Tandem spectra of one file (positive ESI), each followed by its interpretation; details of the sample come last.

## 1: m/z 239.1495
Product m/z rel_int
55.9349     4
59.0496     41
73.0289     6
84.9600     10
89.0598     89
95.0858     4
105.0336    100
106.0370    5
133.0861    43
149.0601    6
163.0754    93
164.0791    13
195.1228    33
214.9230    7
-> Tentatively pentaethylene glycol, OCCOCCOCCOCCOCCO or a related isomer (C10H22O6, [M+H]+). Likely class: Organooxygen compounds. RT = 0.1 min.
Chance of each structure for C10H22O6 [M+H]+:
  pentaethylene glycol, OCCOCCOCCOCCOCCO: 0.27
  other: 0.73

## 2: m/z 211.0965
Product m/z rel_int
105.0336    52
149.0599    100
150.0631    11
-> Main product ions: 149.0599 C9H9O2+, 105.0336 C7H5O+. Tentatively 2-(2-Hydroxyethoxy)ethyl benzoate, O=C(OCCOCCO)c1ccccc1 or a related isomer (C11H14O4, [M+H]+). Likely class: Benzene and substituted derivatives. RT = 0.1 min.
Chance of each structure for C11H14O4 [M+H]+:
  2-(2-Hydroxyethoxy)ethyl benzoate, O=C(OCCOCCO)c1ccccc1: 0.44
  other: 0.56

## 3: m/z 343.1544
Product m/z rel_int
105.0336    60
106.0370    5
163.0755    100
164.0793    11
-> Tentatively Di(propylene glycol) dibenzoate, CC(COCC(C)OC(=O)c1ccccc1)OC(=O)c1ccccc1 (C20H22O5, [M+H]+). RT = 0.1 min.
Chance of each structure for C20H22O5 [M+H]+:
  Di(propylene glycol) dibenzoate, CC(COCC(C)OC(=O)c1ccccc1)OC(=O)c1ccccc1: 0.61
  2-(2-benzoyloxypropoxy)propyl benzoate, CC(COC(=O)c1ccccc1)OCC(C)OC(=O)c1ccccc1: 0.11
  3-(3-benzoyloxypropoxy)propyl benzoate, O=C(OCCCOCCCOC(=O)c1ccccc1)c1ccccc1: 0.10
  2-(1-benzoyloxypropan-2-yloxy)propyl benzoate, CC(COC(=O)c1ccccc1)OC(C)COC(=O)c1ccccc1: 0.09
  other: 0.09

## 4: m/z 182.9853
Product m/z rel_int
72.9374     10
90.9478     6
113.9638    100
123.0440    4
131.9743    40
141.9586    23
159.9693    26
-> Reads as inorganic or metal-containing ion. RT = 0.1 min

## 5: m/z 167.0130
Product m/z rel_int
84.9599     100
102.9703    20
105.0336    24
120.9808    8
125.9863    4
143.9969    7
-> Reads as inorganic or metal-containing ion. RT = 0.1 min

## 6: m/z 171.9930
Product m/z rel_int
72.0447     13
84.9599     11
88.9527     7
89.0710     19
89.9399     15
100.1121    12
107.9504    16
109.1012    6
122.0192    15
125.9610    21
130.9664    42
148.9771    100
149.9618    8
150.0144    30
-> Reads as inorganic or metal-containing ion. RT = 0.1 min

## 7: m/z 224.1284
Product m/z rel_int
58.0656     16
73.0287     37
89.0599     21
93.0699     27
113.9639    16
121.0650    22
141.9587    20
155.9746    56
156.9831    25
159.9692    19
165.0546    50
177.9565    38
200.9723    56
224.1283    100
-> Composition C12H18NO3+; not identified further. A better scan would help confirm this. RT = 0.1 min

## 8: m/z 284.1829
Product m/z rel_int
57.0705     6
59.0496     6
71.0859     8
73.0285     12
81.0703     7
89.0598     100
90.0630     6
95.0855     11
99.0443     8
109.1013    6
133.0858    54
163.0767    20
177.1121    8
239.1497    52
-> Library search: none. Candidate ion formulas, none certain: C13H27NNaO4+ (score 0.10, explains 79%). Small ions: 89.0598 C4H9O2+, 73.0285 C3H5O2+, 71.0859 C5H11+. Commonly read as 89.0598 (polyethylene glycol unit), though other structures fit. RT = 0.1 min

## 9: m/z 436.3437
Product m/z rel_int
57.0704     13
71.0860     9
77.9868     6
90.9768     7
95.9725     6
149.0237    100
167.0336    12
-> C26H46NO4+; most likely C26H42O4 as [M+NH4]+. No structure assigned. RT = 0.1 min.
Chance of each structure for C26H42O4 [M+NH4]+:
  Dinonyl phthalate, CCCCCCCCCOC(=O)c1ccccc1C(=O)OCCCCCCCCC: 0.11
  Octyl decyl phthalate, CCCCCCCCCCOC(=O)c1ccccc1C(=O)OCCCCCCCC: 0.05
  1-O-heptyl 2-O-undecyl benzene-1,2-dicarboxylate, CCCCCCCCCCCOC(=O)c1ccccc1C(=O)OCCCCCCC: 0.04
  bis(2-ethylheptyl) benzene-1,2-dicarboxylate, CCCCCC(CC)COC(=O)c1ccccc1C(=O)OCC(CC)CCCCC: 0.03
  other: 0.77

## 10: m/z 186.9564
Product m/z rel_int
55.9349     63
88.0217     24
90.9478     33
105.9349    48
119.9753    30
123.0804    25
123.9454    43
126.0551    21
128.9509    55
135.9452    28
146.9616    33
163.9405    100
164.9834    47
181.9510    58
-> Reads as inorganic or metal-containing ion. RT = 0.1 min

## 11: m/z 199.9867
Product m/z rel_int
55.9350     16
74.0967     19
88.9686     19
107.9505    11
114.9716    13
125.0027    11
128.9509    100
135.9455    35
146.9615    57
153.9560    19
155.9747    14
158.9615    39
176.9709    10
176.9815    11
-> Reads as inorganic or metal-containing ion. RT = 0.1 min

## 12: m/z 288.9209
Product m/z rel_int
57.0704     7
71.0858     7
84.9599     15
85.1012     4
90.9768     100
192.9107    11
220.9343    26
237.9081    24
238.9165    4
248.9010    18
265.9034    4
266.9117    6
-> Reads as inorganic or metal-containing ion. RT = 0.1 min

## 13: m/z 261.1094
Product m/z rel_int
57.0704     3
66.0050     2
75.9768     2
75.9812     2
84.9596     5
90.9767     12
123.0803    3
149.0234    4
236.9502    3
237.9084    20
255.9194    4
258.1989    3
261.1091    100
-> Composition C13H18NaO4+; not identified further. Another ion of the same compound would help confirm this. RT = 0.1 min

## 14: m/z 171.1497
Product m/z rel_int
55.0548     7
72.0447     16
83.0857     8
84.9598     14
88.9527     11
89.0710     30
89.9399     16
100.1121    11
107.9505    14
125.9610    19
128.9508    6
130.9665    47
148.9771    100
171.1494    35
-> Tentative composition C9H19N2O+. Some main peaks are unassigned, so the spectrum may be mixed. RT = 0.1 min

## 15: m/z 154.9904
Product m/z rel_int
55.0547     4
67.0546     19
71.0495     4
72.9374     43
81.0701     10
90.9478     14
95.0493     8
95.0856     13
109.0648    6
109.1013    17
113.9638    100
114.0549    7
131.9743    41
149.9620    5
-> Reads as iron adduct ion (FeC4H7N2O+). RT = 0.1 min

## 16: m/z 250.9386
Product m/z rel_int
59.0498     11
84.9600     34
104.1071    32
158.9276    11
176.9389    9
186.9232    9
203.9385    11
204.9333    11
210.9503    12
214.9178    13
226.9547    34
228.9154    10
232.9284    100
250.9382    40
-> Reads as inorganic or metal-containing ion. RT = 0.1 min

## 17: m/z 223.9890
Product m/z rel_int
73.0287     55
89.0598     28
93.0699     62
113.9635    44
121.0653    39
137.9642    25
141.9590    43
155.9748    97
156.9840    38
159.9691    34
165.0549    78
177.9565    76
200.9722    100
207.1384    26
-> Reads as inorganic or metal-containing ion. A better scan would help confirm this. RT = 0.2 min

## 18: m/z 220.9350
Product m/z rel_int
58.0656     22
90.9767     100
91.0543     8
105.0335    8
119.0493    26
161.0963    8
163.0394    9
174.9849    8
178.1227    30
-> Reads as inorganic or metal-containing ion. A better scan would help confirm this. RT = 0.2 min

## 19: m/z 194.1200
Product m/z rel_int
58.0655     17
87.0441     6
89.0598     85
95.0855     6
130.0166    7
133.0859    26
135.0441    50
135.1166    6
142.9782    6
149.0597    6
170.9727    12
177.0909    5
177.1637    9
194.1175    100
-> C11H16NO2+; most likely C11H15NO2 as [M+H]+. No structure assigned. RT = 0.2 min

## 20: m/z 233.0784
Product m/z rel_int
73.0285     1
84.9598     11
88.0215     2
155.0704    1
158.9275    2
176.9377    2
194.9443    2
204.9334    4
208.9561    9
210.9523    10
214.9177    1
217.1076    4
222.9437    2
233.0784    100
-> Composition C11H14NaO4+; not identified further. Another ion of the same compound would help confirm this. RT = 0.2 min

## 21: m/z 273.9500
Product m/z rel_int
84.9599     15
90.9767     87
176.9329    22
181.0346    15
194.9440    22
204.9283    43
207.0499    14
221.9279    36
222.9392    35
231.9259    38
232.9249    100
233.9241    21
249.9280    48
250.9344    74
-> Reads as inorganic or metal-containing ion. RT = 0.2 min

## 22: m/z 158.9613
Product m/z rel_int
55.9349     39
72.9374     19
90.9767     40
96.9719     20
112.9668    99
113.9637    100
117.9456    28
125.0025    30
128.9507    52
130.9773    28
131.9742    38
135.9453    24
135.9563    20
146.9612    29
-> Reads as inorganic or metal-containing ion. RT = 0.2 min

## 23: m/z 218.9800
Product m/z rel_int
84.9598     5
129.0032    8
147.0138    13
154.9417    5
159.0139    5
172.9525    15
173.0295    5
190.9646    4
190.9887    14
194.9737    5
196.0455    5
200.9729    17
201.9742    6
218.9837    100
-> Reads as inorganic or metal-containing ion. A better scan would help confirm this. RT = 0.2 min

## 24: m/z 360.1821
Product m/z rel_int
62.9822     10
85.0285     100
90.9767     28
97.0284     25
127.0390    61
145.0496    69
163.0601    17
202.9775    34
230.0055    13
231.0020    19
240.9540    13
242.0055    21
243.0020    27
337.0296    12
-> Tentatively Di(propylene glycol) dibenzoate, CC(COCC(C)OC(=O)c1ccccc1)OC(=O)c1ccccc1 or a related isomer (C20H22O5, [M+NH4]+). A better scan would help confirm this. RT = 0.3 min.
Chance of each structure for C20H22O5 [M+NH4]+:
  Di(propylene glycol) dibenzoate, CC(COCC(C)OC(=O)c1ccccc1)OC(=O)c1ccccc1: 0.29
  2-(2-benzoyloxypropoxy)propyl benzoate, CC(COC(=O)c1ccccc1)OCC(C)OC(=O)c1ccccc1: 0.15
  2-(1-benzoyloxypropan-2-yloxy)propyl benzoate, CC(COC(=O)c1ccccc1)OC(C)COC(=O)c1ccccc1: 0.08
  3-(3-benzoyloxypropoxy)propyl benzoate, O=C(OCCCOCCCOC(=O)c1ccccc1)c1ccccc1: 0.04
  other: 0.44

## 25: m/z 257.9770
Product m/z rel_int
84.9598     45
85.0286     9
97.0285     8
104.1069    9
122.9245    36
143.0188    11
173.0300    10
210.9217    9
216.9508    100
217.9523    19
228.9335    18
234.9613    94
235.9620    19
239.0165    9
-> Reads as inorganic or metal-containing ion. A better scan would help confirm this. RT = 0.3 min

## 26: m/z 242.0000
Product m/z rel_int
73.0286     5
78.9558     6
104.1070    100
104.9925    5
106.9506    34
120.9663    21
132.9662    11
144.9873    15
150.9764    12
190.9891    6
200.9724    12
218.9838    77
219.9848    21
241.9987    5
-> Reads as inorganic or metal-containing ion. RT = 0.3 min

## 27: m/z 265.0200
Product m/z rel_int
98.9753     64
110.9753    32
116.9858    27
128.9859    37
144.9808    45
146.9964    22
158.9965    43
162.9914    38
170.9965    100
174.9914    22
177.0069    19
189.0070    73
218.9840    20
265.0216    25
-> Reads as calcium adduct ion (CaC11H13O3S+). RT = 0.3 min

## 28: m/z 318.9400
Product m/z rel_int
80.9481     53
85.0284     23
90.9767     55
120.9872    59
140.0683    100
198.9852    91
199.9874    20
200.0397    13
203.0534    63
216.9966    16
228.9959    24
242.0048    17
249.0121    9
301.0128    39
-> Reads as inorganic or metal-containing ion. A better scan would help confirm this. RT = 0.3 min

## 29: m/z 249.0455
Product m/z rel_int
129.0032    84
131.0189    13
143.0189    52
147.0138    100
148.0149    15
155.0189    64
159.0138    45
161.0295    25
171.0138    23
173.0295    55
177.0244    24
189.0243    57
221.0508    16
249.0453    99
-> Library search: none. Formula: undetermined. Losses from the precursor: CO to 221.0508, C2H4O2 to 189.0243. RT = 0.3 min

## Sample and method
Organism: Homo sapiens
Acquired on: Q Exactive
Time: day 1
Extract: ethanol-water (9:1)
Method: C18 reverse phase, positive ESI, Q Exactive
Material: arm skin swab
Repository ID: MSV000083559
